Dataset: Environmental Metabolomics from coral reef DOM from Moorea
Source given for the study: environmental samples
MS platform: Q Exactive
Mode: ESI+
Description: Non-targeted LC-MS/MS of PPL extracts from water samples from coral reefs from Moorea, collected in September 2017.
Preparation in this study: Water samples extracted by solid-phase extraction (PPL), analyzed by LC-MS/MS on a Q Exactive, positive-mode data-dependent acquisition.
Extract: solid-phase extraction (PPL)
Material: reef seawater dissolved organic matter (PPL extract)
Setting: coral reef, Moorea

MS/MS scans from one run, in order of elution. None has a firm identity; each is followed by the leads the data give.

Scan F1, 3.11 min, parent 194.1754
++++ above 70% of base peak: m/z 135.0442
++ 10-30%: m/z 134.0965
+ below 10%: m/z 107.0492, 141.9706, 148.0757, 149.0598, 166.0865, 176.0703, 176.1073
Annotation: Unassigned.

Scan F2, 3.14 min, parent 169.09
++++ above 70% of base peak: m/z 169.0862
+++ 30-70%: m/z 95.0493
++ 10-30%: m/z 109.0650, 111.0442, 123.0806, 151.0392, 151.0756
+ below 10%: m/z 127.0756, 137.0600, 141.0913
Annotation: No confident match or formula.

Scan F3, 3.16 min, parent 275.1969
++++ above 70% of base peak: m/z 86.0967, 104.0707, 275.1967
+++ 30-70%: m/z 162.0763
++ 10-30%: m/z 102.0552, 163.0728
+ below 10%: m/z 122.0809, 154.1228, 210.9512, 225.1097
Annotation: By mass alone: 104.0707 C4H10NO2+, 102.0552 C4H8NO2+, 86.0967 C5H12N+.

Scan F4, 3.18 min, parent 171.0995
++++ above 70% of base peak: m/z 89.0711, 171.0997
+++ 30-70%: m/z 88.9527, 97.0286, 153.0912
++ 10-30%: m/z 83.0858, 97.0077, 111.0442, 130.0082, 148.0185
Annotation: By mass alone: 111.0442 C6H7O2+, 97.0286 C5H5O2+.

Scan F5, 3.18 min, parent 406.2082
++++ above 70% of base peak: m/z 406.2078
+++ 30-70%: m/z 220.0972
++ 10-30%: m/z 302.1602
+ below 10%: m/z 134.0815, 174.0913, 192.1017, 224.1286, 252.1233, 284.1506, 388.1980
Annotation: By mass alone: 134.0815 C5H12NO3+.

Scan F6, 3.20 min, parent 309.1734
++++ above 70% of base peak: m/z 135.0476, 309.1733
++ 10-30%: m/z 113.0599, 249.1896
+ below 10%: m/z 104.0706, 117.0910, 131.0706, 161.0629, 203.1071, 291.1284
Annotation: By mass alone: 131.0706 C6H11O3+, 117.0910 C6H13O2+.

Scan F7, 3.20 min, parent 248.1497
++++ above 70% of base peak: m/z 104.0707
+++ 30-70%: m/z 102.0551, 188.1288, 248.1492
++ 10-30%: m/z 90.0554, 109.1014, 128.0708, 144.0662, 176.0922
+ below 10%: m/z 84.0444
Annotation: By mass alone: 144.0662 C6H10NO3+, 128.0708 C6H10NO2+, 109.1014 C8H13+, 104.0707 C4H10NO2+, 102.0551 C4H8NO2+, 90.0554 C3H8NO2+, 84.0444 C4H6NO+.

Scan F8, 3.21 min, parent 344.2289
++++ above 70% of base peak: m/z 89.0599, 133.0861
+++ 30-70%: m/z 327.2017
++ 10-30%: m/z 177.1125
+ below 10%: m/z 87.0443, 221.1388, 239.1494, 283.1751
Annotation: By mass alone: 133.0861 C6H13O3+, 89.0599 C4H9O2+.

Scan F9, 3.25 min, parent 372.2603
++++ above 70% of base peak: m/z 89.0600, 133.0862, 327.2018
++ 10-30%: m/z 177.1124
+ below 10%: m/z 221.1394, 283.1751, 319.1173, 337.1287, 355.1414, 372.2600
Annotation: By mass alone: 133.0862 C6H13O3+, 89.0600 C4H9O2+.

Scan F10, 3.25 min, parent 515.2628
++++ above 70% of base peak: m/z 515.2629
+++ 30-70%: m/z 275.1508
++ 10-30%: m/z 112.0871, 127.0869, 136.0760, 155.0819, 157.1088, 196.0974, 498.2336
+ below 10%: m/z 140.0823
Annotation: By mass alone: 157.1088 C6H13N4O+, 155.0819 C7H11N2O2+, 140.0823 C6H10N3O+, 136.0760 C8H10NO+, 127.0869 C6H11N2O+, 112.0871 C5H10N3+.

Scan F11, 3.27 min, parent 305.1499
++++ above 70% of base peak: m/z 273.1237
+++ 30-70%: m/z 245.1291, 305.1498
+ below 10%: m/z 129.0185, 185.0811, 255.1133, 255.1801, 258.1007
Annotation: By mass alone: 129.0185 C5H5O4+.

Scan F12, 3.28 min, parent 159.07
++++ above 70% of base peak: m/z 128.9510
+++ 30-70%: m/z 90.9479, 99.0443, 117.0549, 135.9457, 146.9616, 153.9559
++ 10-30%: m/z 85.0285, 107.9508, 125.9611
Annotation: Likely inorganic or metal-containing ion. This scan alone may not settle the call.

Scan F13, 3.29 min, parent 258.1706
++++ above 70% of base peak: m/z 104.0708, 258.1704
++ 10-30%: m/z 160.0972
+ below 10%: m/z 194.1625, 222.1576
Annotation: By mass alone: 160.0972 C7H14NO3+, 104.0708 C4H10NO2+.

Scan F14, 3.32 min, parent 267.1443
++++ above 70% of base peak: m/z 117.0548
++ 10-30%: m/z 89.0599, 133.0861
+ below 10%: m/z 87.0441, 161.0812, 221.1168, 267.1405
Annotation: By mass alone: 133.0861 C6H13O3+, 117.0548 C5H9O3+, 89.0599 C4H9O2+.

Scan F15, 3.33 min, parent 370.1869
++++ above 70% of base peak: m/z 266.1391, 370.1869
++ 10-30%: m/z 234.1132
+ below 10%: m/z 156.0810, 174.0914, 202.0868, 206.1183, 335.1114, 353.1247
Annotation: By mass alone: 156.0810 C11H10N+.

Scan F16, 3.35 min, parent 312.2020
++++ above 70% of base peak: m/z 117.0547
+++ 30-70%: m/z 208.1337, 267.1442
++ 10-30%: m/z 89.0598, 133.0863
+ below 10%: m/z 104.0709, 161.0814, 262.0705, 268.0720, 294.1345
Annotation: By mass alone: 133.0863 C6H13O3+, 89.0598 C4H9O2+.

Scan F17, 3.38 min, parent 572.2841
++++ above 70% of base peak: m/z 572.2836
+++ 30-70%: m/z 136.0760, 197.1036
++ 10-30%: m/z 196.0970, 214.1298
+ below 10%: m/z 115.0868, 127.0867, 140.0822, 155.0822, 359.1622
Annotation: By mass alone: 155.0822 C7H11N2O2+, 140.0822 C6H10N3O+, 136.0760 C8H10NO+, 127.0867 C6H11N2O+, 115.0868 C5H11N2O+.

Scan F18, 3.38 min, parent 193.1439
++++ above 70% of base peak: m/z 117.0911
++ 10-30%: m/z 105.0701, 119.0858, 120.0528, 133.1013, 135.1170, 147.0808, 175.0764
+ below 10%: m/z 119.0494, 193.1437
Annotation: By mass alone: 117.0911 C6H13O2+.

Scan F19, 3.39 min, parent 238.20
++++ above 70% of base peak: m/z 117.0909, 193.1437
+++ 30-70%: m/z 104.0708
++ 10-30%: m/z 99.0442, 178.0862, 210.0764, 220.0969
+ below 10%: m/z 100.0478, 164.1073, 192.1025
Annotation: Unassigned.

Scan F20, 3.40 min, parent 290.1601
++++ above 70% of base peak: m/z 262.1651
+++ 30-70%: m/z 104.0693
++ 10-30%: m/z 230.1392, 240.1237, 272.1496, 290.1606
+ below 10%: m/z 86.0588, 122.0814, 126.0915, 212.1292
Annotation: By mass alone: 126.0915 C7H12NO+, 122.0814 C4H12NO3+.

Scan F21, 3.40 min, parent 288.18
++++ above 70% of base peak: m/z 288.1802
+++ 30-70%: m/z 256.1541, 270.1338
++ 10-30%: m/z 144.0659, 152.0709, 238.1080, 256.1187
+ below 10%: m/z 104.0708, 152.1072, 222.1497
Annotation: By mass alone: 152.1072 C9H14NO+, 144.0659 C6H10NO3+, 104.0708 C4H10NO2+.

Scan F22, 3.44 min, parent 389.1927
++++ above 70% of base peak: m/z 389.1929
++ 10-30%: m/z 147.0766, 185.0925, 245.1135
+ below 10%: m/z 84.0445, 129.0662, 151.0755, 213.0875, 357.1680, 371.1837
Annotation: By mass alone: 147.0766 C5H11N2O3+, 129.0662 C5H9N2O2+, 84.0445 C4H6NO+.

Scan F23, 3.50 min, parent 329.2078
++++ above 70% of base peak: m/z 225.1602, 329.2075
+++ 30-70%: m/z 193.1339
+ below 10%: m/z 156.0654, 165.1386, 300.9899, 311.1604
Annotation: Unassigned.

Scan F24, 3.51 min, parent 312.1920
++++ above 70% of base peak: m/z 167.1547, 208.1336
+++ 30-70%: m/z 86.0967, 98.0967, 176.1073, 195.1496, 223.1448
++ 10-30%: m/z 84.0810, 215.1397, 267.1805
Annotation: By mass alone: 167.1547 C10H19N2+, 98.0967 C6H12N+, 86.0967 C5H12N+, 84.0810 C5H10N+.

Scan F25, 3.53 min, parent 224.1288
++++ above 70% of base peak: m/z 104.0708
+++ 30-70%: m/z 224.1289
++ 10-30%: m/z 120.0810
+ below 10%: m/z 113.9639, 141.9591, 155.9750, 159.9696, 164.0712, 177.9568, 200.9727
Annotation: By mass alone: 120.0810 C8H10N+, 104.0708 C4H10NO2+.

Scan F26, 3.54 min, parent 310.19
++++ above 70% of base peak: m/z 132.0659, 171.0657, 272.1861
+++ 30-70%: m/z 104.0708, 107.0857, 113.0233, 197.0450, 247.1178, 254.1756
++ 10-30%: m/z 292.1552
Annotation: By mass alone: 132.0659 C5H10NO3+, 107.0857 C8H11+, 104.0708 C4H10NO2+.

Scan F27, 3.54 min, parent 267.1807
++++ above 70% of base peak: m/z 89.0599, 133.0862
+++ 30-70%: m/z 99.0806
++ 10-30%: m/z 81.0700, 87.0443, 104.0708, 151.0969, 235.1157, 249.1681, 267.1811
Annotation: By mass alone: 151.0969 C6H15O4+, 133.0862 C6H13O3+, 104.0708 C4H10NO2+, 89.0599 C4H9O2+.

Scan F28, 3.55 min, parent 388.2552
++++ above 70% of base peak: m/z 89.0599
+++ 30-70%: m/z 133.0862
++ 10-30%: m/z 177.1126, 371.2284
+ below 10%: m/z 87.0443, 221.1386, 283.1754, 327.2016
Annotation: By mass alone: 133.0862 C6H13O3+, 89.0599 C4H9O2+.

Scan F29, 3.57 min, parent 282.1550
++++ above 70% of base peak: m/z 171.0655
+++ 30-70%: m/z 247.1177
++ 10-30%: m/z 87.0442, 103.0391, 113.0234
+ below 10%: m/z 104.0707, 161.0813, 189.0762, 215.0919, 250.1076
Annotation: By mass alone: 161.0813 C7H13O4+, 104.0707 C4H10NO2+, 103.0391 C4H7O3+, 87.0442 C4H7O2+.

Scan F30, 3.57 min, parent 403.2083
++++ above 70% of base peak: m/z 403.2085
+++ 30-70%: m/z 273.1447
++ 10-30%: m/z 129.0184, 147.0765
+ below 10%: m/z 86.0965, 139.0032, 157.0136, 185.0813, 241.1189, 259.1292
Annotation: By mass alone: 157.0136 C6H5O5+, 147.0765 C5H11N2O3+, 86.0965 C5H12N+.
